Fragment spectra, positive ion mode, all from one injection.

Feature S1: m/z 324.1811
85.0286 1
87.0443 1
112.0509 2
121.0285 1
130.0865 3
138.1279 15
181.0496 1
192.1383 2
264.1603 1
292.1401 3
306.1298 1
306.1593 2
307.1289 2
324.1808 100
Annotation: Precursor loses C5H8O4 to 192.1383. Tentative composition C17H26NO5+. A better scan would help confirm this. tR 0.7 min.

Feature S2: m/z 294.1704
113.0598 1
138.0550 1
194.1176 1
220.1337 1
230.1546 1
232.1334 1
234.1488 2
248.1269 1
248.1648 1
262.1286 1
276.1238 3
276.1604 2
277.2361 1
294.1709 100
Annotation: Precursor loses H2O to 276.1604, CH2O2 to 248.1648, C2H4O2 to 234.1488, CH2O2 + H2O to 230.1546. Composition C16H24NO4+; not identified further. A better scan would help confirm this. tR 0.7 min.

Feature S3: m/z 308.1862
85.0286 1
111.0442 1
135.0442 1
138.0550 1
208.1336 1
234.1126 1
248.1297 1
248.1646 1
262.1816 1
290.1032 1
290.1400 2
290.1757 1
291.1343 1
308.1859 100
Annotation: Precursor loses H2O to 290.1757, CH2O2 to 262.1816, C2H4O2 to 248.1646. Composition C17H26NO4+; not identified further. A better scan would help confirm this. tR 0.7 min.

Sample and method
Source given for the study: environmental samples
Instrument: Q Exactive
Study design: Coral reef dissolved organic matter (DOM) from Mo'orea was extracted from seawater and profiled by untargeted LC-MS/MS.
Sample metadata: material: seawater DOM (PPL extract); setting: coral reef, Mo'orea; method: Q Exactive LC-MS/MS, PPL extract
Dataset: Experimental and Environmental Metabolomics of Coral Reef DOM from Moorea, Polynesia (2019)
